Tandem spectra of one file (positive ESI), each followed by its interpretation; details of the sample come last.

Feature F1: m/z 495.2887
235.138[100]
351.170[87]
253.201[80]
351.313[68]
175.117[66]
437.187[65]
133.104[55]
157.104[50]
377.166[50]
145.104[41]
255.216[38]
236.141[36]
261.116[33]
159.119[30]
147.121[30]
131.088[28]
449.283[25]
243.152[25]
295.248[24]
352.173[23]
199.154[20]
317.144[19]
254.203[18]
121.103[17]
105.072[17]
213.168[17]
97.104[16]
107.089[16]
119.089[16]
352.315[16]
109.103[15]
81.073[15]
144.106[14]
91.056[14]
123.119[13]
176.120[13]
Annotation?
Mass differences fit CH2O2 to 449.283. Candidate ion formulas, none certain: C26H43N2O5S+ (87% of fragment height). Under C26H43N2O5S+: fragments: 449.283 C25H41N2O3S+, 351.313 C23H43S+, 317.144 C15H25O5S+, 295.248 C19H35S+, 255.216 C16H31S+, 253.201 C16H29S+, 235.138 C11H23O3S+, 213.168 C13H25S+, 199.154 C12H23S+, 175.117 C9H19OS+, 159.119 C9H19S+, 157.104 C9H17S+, 147.121 C8H19S+, 145.104 C8H17S+, 133.104 C7H17S+, 123.119 C9H15+, 121.103 C9H13+, 119.089 C6H15S+, 105.072 C5H13S+, 91.056 C7H7+. RT 4.9 min.

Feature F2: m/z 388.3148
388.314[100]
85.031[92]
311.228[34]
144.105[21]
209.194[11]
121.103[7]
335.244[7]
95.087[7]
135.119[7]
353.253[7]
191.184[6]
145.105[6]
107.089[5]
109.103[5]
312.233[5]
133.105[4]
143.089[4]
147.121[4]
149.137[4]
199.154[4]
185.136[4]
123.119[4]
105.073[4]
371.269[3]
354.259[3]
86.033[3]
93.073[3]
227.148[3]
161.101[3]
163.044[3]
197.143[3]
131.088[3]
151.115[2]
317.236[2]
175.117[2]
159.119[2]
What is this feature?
Fragments with one fitting formula: 135.119 C10H15+, 121.103 C9H13+, 109.103 C8H13+, 95.087 C7H11+. RT 4.9 min.

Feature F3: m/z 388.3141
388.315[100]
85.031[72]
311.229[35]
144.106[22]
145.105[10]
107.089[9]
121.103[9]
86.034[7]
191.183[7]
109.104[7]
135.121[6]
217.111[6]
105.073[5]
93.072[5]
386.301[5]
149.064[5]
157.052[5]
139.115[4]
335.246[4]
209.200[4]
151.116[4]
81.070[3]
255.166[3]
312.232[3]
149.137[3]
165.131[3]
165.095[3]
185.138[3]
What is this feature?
Fragments with one fitting formula: 121.103 C9H13+, 93.072 C7H9+. RT 5.0 min.

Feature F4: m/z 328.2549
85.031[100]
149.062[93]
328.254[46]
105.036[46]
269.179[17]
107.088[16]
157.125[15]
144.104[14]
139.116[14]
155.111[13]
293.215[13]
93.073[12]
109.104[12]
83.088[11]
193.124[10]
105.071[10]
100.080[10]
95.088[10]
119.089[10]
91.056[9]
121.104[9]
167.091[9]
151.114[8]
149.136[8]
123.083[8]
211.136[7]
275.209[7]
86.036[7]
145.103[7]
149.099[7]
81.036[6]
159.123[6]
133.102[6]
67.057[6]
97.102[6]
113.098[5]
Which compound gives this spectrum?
Fragments with one fitting formula: 113.098 C7H13O+, 97.102 C7H13+. RT 5.0 min.

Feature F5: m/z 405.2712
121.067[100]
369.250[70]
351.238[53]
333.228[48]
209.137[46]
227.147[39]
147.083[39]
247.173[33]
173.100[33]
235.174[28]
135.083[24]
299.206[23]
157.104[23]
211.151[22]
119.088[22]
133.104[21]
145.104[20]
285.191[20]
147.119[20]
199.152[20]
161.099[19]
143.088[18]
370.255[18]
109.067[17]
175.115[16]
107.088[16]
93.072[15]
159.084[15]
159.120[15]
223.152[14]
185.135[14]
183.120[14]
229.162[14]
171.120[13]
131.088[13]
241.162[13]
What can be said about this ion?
Mass differences fit 2 H2O to 369.250, 3 H2O to 351.238. Fragments with one fitting formula: 109.067 C7H9O+, 93.072 C7H9+. RT 5.0 min.

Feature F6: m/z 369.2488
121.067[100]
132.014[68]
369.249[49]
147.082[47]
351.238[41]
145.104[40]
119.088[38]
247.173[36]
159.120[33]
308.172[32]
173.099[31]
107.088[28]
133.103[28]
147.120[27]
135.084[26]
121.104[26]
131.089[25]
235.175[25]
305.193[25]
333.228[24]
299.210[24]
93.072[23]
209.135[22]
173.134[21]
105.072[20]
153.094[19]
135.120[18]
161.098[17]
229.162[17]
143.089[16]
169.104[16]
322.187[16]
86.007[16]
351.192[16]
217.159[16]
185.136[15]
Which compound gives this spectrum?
Mass differences fit H2O to 351.238, 2 H2O to 333.228. Fragments with one fitting formula: 107.088 C8H11+, 93.072 C7H9+. RT 5.0 min.

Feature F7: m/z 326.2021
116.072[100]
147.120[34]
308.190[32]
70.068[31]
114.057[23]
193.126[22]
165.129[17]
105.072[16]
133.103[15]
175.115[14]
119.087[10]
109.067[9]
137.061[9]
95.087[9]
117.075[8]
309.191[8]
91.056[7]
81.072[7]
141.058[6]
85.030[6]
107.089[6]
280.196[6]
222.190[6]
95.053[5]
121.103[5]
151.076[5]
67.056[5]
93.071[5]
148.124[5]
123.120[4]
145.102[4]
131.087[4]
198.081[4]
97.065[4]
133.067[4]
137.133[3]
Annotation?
Mass differences fit H2O to 308.190. Fragments with one fitting formula: 121.103 C9H13+, 116.072 C5H10NO2+, 114.057 C5H8NO2+, 95.087 C7H11+, 85.030 C4H5O2+, 81.072 C6H9+. Candidate ion formulas, none certain: C14H32NO5S+ (86% of fragment height). RT 5.1 min.

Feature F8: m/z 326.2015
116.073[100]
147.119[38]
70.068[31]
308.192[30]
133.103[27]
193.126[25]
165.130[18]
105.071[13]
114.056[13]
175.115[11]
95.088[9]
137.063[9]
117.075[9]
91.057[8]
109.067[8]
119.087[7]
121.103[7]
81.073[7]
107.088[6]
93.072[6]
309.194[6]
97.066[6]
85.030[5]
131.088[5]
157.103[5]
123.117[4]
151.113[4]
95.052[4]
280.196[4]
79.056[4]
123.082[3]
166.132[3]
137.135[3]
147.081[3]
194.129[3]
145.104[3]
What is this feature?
Mass differences fit H2O to 308.192. Fragments with one fitting formula: 121.103 C9H13+, 116.073 C5H10NO2+, 114.056 C5H8NO2+, 109.067 C7H9O+, 93.072 C7H9+, 85.030 C4H5O2+. RT 5.1 min.

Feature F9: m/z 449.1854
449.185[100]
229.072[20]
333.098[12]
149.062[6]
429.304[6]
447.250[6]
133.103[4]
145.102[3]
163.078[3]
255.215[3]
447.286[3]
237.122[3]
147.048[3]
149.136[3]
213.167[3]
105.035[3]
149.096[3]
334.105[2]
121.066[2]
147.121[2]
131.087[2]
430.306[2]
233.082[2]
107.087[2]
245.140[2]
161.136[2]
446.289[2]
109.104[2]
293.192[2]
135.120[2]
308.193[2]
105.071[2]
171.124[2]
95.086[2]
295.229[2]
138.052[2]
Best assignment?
Fragments with one fitting formula: 107.087 C8H11+. RT 5.1 min.

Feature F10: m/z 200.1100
109.054[100]
200.111[36]
108.046[27] "C6H6NO+ (C7H8 lost)"
106.068[18]
107.075[18]
198.094[8]
185.088[7]
110.056[6]
91.056[5] "C7H7+ (C6H7NO lost)"
80.053[4]
105.045[4]
168.085[4]
154.070[3]
167.073[3]
156.085[2]
81.033[2]
169.097[2]
182.097[2]
165.073[2]
155.078[2]
What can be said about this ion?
[M+H]+ of C13H13NO; a weak lead is 3-(4-methylanilino)phenol, Cc1ccc(Nc2cccc(O)c2)cc1 or something close to it. Likely class: Benzene and substituted derivatives. RT 5.1 min.

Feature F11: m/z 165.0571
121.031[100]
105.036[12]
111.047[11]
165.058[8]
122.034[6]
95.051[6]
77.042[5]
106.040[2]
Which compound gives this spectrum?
Mass differences fit C2H4O2 to 105.036. Fragments with one fitting formula: 95.051 C6H7O+. Candidate ion formulas, none certain: C6H13O3S+ (72% of fragment height). RT 5.2 min.

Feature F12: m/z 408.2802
85.030[100] "C4H5O2+"
408.279[77] "precursor"
144.104[23] "C7H14NO2+"
145.051[20] "C6H9O4+"
119.088[15]
145.104[11]
117.072[10] "C9H9+"
204.125[9] "C9H18NO4+"
105.071[7] "C8H9+"
131.088[7]
107.088[7] "C8H11+"
187.152[6]
147.117[6] "C11H15+"
109.105[5]
121.102[5] "C9H13+"
81.071[5] "C6H9+"
149.137[5]
79.056[5] "C6H7+"
406.298[5]
95.088[5]
135.083[4]
114.070[4]
159.119[4] "C12H15+"
149.062[4]
93.071[4]
99.082[4]
121.069[4]
151.115[4]
189.164[3]
Best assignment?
C23H38NO5+; most likely C23H37NO5 as [M+H]+. No structure assigned. RT 5.2 min.

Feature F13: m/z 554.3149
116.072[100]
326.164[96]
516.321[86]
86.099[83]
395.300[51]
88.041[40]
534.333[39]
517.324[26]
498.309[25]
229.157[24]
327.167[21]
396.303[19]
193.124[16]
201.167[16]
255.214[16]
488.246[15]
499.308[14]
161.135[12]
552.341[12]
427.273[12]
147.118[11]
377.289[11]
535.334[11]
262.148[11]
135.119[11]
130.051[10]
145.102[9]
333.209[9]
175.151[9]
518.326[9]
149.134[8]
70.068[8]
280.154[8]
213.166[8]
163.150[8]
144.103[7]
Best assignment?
Fragments with one fitting formula: 163.150 C12H19+, 149.134 C11H17+, 135.119 C10H15+, 116.072 C5H10NO2+, 88.041 C3H6NO2+. RT 5.2 min.

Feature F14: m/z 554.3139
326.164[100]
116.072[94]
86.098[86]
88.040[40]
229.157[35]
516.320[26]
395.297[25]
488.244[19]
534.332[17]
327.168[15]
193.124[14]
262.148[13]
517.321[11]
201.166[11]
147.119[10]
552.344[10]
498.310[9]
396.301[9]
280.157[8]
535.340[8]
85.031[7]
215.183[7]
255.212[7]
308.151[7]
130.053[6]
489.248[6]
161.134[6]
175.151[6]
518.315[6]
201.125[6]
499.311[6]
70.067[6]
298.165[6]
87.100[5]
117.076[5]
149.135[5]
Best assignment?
Fragments with one fitting formula: 161.134 C12H17+, 149.135 C11H17+, 116.072 C5H10NO2+, 88.040 C3H6NO2+, 86.098 C5H12N+, 70.067 C4H8N+. RT 5.3 min.

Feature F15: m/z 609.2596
609.260[100] "precursor"
549.238[56]
489.216[25]
227.146[22] "C16H19O+"
550.241[16]
429.191[10] "C22H30NaO7+ (C6H12O6 lost)"
143.087[10] "C11H11+"
169.103[7] "C13H13+"
369.173[7] "C15H29O10+"
490.218[6]
228.149[6]
551.243[4]
309.151[4] "C20H21O3+"
213.125[4] "C13H18NaO+"
144.095[3]
430.197[3]
249.130[3] "C18H17O+"
185.134[3] "C14H17+"
287.167[3] "C18H23O3+"
209.135[2] "C16H17+"
129.072[2]
370.178[2]
117.074[2]
183.120[2]
607.340[2]
203.104[2]
105.071[2]
147.083[2]
347.191[2]
109.066[2]
131.088[1]
310.150[1]
607.399[1]
141.071[1]
245.155[1]
549.159[1]
Annotation?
C28H42NaO13+; most likely C28H42O13 as [M+Na]+. No structure assigned. A better scan would help confirm this. RT 5.3 min.

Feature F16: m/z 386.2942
386.294[100] "precursor"
85.030[62] "C4H5O2+"
384.278[57]
95.087[41] "C7H11+"
105.071[41] "C8H9+"
163.150[38] "C12H19+"
144.103[26] "C7H14NO2+"
81.072[26]
121.103[24] "C9H13+"
179.182[23] "C13H23+"
109.103[20] "C8H13+"
189.166[19] "C14H21+ (C7H19NO5 lost)"
207.177[18] "C14H23O+ (C7H17NO4 lost)"
107.086[17] "C8H11+"
123.118[17] "C9H15+"
93.072[17] "C7H9+"
133.103[11] "C10H13+"
137.097[8] "C9H13O+"
164.153[8]
225.187[8] "C14H25O2+ (C7H15NO3 lost)"
181.159[8] "C12H21O+"
67.057[8]
197.194[7]
121.066[7] "C8H9O+"
97.102[7] "C7H13+"
79.056[6] "C6H7+"
145.050[6] "C6H9O4+"
105.044[6]
83.087[6] "C6H11+"
137.134[5] "C10H17+"
97.066[5] "C6H9O+"
111.082[5] "C7H11O+"
123.082[5] "C8H11O+"
147.118[5] "C11H15+"
135.118[4] "C10H15+"
91.057[4]
Annotation?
A weak lead: CAR 14:1;O, C21H39NO5, [M+H]+. A better scan would help confirm this. RT 5.3 min.

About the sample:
Species: Homo sapiens
Mass spectrometer: maXis
Preparation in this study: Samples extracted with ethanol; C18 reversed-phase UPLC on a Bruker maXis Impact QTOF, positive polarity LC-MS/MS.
This injection: material: feces; clinical group: healthy late preterm infant; method: C18 RP-UPLC maXis Impact positive mode
Repository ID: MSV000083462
